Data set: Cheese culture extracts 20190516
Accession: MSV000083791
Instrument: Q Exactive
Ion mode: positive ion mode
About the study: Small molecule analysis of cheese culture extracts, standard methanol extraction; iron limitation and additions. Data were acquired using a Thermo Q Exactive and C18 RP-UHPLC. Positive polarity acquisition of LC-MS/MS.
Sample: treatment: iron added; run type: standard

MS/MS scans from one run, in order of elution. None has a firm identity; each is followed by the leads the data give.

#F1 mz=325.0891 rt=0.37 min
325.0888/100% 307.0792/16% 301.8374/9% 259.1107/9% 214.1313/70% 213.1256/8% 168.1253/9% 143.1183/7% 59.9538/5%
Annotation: Losses from the precursor: H2O to 307.0792. Candidate ion formulas, none certain: C11H21N2O5S2+ (62% of fragment height). The first would be C11H20N2O5S2 as [M+H]+. Assuming C11H21N2O5S2+: fragment formulas: 307.0792 C11H19N2O4S2+, 259.1107 C11H19N2O3S+, 143.1183 C7H15N2O+. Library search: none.

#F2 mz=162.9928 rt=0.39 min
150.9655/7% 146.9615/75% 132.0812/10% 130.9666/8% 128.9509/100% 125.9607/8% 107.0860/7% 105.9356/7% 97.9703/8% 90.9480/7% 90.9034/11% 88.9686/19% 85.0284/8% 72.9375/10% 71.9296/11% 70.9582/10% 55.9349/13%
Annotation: Reads as inorganic or metal-containing ion. Estimated probability 0.80.

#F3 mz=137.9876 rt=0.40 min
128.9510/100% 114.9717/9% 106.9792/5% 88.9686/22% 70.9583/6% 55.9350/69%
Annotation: Reads as inorganic or metal-containing ion. Estimated probability 0.80.

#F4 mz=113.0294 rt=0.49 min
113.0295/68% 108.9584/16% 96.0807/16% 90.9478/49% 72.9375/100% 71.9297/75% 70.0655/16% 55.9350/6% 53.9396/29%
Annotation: No formula scored well. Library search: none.

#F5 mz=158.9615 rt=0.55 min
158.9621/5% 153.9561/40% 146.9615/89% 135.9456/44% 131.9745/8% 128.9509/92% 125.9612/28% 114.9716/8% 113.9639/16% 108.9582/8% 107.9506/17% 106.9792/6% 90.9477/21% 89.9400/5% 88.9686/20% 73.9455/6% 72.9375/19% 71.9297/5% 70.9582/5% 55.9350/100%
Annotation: Reads as inorganic or metal-containing ion. Estimated probability 0.80.

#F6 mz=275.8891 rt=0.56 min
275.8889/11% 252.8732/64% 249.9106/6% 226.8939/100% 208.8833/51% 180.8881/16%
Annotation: Reads as inorganic or metal-containing ion. Estimated probability 0.80.

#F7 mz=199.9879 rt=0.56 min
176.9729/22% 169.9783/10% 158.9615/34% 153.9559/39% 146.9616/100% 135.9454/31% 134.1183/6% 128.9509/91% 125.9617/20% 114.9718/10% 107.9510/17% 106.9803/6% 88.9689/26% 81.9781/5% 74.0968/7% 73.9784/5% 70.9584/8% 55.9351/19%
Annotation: Reads as inorganic or metal-containing ion. Estimated probability 0.80.

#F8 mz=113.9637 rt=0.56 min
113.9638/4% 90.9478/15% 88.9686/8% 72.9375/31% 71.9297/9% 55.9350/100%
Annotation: Reads as inorganic or metal-containing ion. Estimated probability 0.80.

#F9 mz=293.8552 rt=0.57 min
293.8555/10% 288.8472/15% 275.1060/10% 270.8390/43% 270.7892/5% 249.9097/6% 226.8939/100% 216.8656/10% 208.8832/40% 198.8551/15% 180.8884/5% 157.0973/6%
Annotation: Reads as inorganic or metal-containing ion. Estimated probability 0.80.

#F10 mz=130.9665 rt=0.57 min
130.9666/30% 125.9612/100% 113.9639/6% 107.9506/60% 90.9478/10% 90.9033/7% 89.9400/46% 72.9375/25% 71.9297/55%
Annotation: Reads as inorganic or metal-containing ion. Estimated probability 0.80.

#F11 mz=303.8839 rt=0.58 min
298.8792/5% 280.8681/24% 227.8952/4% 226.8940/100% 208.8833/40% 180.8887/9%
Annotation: Reads as inorganic or metal-containing ion. Estimated probability 0.80.

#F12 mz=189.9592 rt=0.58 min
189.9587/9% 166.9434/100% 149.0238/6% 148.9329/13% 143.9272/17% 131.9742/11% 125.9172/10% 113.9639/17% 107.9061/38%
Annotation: Reads as inorganic or metal-containing ion. Estimated probability 0.80.

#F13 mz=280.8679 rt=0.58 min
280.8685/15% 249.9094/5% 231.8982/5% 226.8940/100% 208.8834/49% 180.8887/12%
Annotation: Reads as inorganic or metal-containing ion. Estimated probability 0.80.

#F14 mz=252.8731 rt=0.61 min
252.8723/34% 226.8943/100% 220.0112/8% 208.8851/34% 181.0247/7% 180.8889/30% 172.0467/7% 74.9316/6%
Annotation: Reads as inorganic or metal-containing ion. Estimated probability 0.80.

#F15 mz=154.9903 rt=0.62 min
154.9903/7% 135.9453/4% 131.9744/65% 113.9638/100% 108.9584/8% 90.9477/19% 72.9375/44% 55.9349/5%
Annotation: Reads as inorganic or metal-containing ion. Estimated probability 0.80.

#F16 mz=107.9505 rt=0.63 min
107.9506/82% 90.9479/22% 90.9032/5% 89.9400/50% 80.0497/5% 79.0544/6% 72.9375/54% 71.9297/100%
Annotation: Reads as inorganic or metal-containing ion. Estimated probability 0.80.

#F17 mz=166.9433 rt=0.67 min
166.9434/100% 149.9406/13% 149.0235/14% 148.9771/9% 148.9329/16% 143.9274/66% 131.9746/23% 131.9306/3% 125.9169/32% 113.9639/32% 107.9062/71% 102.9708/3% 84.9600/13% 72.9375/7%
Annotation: Reads as inorganic or metal-containing ion. Estimated probability 0.80.

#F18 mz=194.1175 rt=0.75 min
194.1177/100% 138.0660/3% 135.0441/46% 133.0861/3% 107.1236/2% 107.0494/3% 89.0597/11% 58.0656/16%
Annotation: Likely formula C11H16NO2 ([M]+, ion C11H16NO2+). Estimated probability 0.86.
Fragment ions: 58.0656 C3H8N+; 107.0494 C7H7O+ (loss of C4H9NO); 135.0441 C8H7O2+ (loss of C3H9N); 194.1177 precursor
Possible structures for C11H16NO2 [M]+ (probability): 0.54 (4-carboxyphenyl)methyl-trimethylazanium, C[N+](C)(C)Cc1ccc(C(=O)O)cc1; 0.06 (3-carboxyphenyl)methyl-trimethylazanium, C[N+](C)(C)Cc1cccc(C(=O)O)c1; 0.40 none of these

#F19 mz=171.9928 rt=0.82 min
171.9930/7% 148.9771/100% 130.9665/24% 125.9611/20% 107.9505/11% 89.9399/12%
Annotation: Reads as inorganic or metal-containing ion. Estimated probability 0.80.
